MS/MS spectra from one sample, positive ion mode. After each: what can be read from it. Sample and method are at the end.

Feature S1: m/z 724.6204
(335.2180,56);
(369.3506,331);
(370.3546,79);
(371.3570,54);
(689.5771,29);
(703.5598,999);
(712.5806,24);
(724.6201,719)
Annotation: Tentative composition C47H82NO4+. This scan alone may not settle the call. Retention time: 8.8 min.

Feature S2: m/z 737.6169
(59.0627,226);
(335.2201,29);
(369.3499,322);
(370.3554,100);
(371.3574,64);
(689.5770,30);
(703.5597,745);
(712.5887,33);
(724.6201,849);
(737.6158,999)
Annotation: Tentative composition C47H81N2O4+. This ion alone may not settle the call. Some main peaks are unassigned, so the spectrum may be mixed. Retention time: 8.8 min.

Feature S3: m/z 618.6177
(236.2321,25);
(250.2514,173) C17H32N+;
(252.2657,45);
(264.2669,441) C18H34N+;
(268.2601,23);
(282.2809,60);
(354.3687,21);
(370.3501,21);
(600.6000,49);
(618.6147,999) C41H80NO2+ (precursor)
Annotation: Tentative composition C41H80NO2+. This scan alone may not settle the call. Retention time: 8.8 min.

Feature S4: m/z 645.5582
(147.1159,47) C11H15+;
(161.1316,54) C12H17+;
(215.1828,31);
(243.2098,36);
(259.2406,32);
(287.2718,28);
(293.2100,39);
(369.3502,999) C27H45+;
(371.3596,128);
(645.5550,221) C45H73O2+ (precursor)
Annotation: A weak lead: CE 18:4, C45H72O2, [M+H]+. Retention time: 8.8 min.

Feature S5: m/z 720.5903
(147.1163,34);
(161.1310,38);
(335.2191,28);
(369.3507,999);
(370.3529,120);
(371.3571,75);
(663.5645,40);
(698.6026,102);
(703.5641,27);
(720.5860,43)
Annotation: Tentative composition C45H79NNaO4+. This ion alone may not settle the call. Retention time: 8.8 min.

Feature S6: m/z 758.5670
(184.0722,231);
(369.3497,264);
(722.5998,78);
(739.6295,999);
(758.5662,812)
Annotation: Tentative composition C42H81NO8P+. Retention time: 8.8 min.

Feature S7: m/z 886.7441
(521.4540,75) C33H61O4+;
(573.4822,76) C37H65O4+;
(597.4852,65) C39H65O4+;
(615.4946,99) C39H67O5+;
(739.6282,375);
(758.5651,487);
(815.6722,232) C51H91O7+ (C4H9N lost);
(832.7087,202) C52H96O7+•;
(851.7092,999) C55H95O6+ (H2O + NH3 lost);
(886.7437,637) C55H100NO7+ (precursor)
Annotation: Composition C55H100NO7+; not identified further. This scan alone may not settle the call. Retention time: 8.8 min.

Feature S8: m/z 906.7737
(577.5151,175) C37H69O4+;
(589.4792,123) C37H65O5+;
(615.4954,219);
(629.4740,74);
(747.6097,118) C46H83O7+;
(851.7071,103);
(871.7332,251) C55H99O7+ (H2O + NH3 lost);
(886.7368,62);
(902.7324,237);
(906.7689,999) C55H104NO8+ (precursor)
Annotation: Tentative composition C55H104NO8+. Retention time: 8.9 min.

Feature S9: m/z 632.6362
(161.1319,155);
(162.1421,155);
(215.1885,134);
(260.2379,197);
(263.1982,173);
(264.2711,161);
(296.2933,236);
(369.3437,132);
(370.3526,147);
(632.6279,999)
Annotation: Ranked ion formulas (unconfirmed): C42H82NO2+, score 0.19. Small ions: 161.1319 C12H17+. Retention time: 8.9 min.

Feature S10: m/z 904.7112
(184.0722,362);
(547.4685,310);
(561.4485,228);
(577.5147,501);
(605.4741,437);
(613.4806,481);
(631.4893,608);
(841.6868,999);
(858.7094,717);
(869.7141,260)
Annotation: Tentative composition C54H99NO7P+. This scan alone may not settle the call. Retention time: 8.9 min.

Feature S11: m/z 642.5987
(341.3040,280) C21H41O3+;
(607.5643,999) C39H75O4+ (H2O + NH3 lost);
(642.6009,118) C39H80NO5+ (precursor)
Annotation: Tentative composition C39H80NO5+. Retention time: 8.9 min.

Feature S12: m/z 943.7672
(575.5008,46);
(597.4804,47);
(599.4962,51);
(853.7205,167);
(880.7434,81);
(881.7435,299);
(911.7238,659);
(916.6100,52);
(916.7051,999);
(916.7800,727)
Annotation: Tentative composition C57H103N2O8+. This ion alone may not settle the call. Retention time: 9.0 min.

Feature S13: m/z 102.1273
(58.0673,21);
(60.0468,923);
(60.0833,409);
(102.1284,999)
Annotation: Tentative composition C6H16N+. Some main peaks are unassigned, so the spectrum may be mixed. Retention time: 9.0 min.

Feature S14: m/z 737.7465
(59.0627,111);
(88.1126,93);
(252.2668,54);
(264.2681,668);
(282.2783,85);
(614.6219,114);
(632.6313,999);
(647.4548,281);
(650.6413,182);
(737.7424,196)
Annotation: Ranked ion formulas (unconfirmed): C47H97N2O3+, score 0.18. Small ions: 88.1126 C5H14N+. Retention time: 9.0 min.

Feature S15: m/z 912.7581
(575.5015,137) C37H67O4+;
(595.4700,63) C39H63O4+;
(601.5133,48) C39H69O4+;
(851.7094,334) C55H95O6+ (C2H7NO lost);
(867.7031,81) C55H95O7+ (C2H7N lost);
(877.7250,629) C57H97O6+ (H2O + NH3 lost);
(884.7181,79);
(886.7428,196) C55H100NO7+ (C2H2 lost);
(895.7270,48);
(912.7444,999)
Annotation: Tentative composition C57H102NO7+. Retention time: 9.0 min.

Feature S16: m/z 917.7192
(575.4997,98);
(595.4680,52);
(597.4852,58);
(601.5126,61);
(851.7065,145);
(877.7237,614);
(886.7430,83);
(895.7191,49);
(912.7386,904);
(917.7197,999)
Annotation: Tentative composition C57H98NaO7+. This ion alone may not settle the call. Retention time: 9.0 min.

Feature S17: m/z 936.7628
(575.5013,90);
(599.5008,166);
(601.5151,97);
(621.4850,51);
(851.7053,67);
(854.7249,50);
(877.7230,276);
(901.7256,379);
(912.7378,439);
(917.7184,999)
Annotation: Tentative composition C59H102NO7+. This scan alone may not settle the call. Retention time: 9.0 min.

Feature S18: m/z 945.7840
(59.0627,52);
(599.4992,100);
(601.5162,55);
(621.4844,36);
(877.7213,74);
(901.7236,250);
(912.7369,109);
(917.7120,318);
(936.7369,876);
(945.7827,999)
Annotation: Composition C57H105N2O8+; not identified further. This ion alone may not settle the call. Retention time: 9.0 min.

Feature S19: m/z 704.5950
(147.1155,37);
(149.0230,755) C8H5O3+;
(167.0333,93);
(279.1580,57);
(301.2155,64) C20H29O2+;
(367.3342,43) C27H43+;
(369.3513,999) C27H45+;
(383.3308,126) C27H43O+;
(391.2840,168) C27H37NO+•;
(669.5558,158) C47H73O2+ (H2O + NH3 lost)
Annotation: Probably CE 20:5;O, C47H74O3, as [M+NH4]+. Retention time: 9.0 min.

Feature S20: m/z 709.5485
(149.0229,55) C8H5O3+;
(301.2144,45);
(341.2076,49) C20H30NaO3+;
(367.3379,59) C27H43+;
(369.3502,999);
(383.3277,67);
(391.2836,89);
(669.5594,183);
(704.5649,426);
(709.5506,872) C47H74NaO3+ (precursor)
Annotation: Probably CE 20:5;O, C47H74O3, as [M+Na]+. This ion alone may not settle the call. Retention time: 9.0 min.

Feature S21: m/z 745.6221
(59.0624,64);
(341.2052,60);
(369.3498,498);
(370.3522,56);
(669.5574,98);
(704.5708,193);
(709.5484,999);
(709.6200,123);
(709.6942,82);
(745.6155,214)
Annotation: Tentative composition C49H86KO2+. Some main peaks are unassigned, so the spectrum may be mixed. Retention time: 9.0 min.

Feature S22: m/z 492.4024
(102.1280,999) C6H16N+;
(475.2990,38);
(478.3839,398);
(478.4102,77);
(492.3994,156) C30H54NO4+ (precursor)
Annotation: Tentative composition C30H54NO4+. Retention time: 9.1 min.

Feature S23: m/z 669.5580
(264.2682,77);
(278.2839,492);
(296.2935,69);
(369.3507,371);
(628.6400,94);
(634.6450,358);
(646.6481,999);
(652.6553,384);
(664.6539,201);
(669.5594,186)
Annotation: Tentative composition C47H73O2+. This scan alone may not settle the call. Some main peaks are unassigned, so the spectrum may be mixed. Retention time: 9.1 min.

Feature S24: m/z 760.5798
(184.0722,494) C5H15NO4P+;
(369.3504,47) C27H45+;
(463.3756,36);
(634.6459,34);
(646.6465,86);
(652.6540,31);
(685.5483,650) C40H78O6P+ (C2H5NO2 lost);
(758.5652,999);
(758.6412,30);
(760.5803,819) C42H83NO8P+ (precursor)
Annotation: Tentative composition C42H83NO8P+. Retention time: 9.1 min.

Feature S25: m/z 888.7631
(261.2209,33);
(573.4847,67) C37H65O4+;
(575.5011,117) C37H67O4+;
(597.4851,172);
(599.4993,37);
(758.5662,55);
(760.5817,81);
(835.7123,44) C55H95O5+ (2 H2O + NH3 lost);
(853.7219,999) C55H97O6+ (H2O + NH3 lost);
(888.7592,465) C55H102NO7+ (precursor)
Annotation: C55H102NO7+; most likely C55H98O7 as [M+NH4]+. No structure assigned. Retention time: 9.1 min.

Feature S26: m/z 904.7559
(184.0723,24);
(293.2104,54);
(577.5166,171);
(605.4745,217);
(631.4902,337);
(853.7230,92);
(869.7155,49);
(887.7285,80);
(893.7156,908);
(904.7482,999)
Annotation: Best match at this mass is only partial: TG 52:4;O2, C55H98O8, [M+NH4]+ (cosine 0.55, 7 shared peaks). Retention time: 9.1 min.

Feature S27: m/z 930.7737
(293.2103,44) C18H29O3+;
(603.5323,198) C39H71O4+;
(629.4743,61) C39H65O6+;
(631.4910,591) C39H67O6+;
(893.7189,105);
(895.7311,44) C57H99O7+ (H2O + NH3 lost);
(904.7414,78);
(910.7217,172);
(913.7435,95) C57H101O8+ (NH3 lost);
(930.7745,999) C57H104NO8+ (precursor)
Annotation: Tentative composition C57H104NO8+. Retention time: 9.1 min.

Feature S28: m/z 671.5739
(135.1156,20);
(147.1158,32);
(161.1316,37);
(243.2081,22);
(303.2299,58) C20H31O2+;
(367.3347,169) C27H43+;
(369.3510,999) C27H45+;
(645.5565,176) C45H73O2+ (C2H2 lost);
(671.5717,344) C47H75O2+ (precursor)
Annotation: Probably CE 20:5, C47H74O2, as [M+H]+. Retention time: 9.1 min.

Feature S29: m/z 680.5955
(277.2152,21);
(367.3343,134) C27H43+;
(369.3511,999) C27H45+;
(645.5574,230) C45H73O2+ (H2O + NH3 lost);
(671.5715,161);
(680.6016,82) C45H78NO3+ (precursor)
Annotation: C45H78NO3+; most likely C45H74O3 as [M+NH4]+. No structure assigned. Retention time: 9.1 min.

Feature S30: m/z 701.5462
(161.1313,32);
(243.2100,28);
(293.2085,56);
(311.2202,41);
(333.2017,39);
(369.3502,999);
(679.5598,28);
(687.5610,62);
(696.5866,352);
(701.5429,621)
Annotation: Tentative composition C45H74NaO4+. This ion alone may not settle the call. Retention time: 9.1 min.

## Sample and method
Organism: Homo sapiens
Material: plasma
Dataset: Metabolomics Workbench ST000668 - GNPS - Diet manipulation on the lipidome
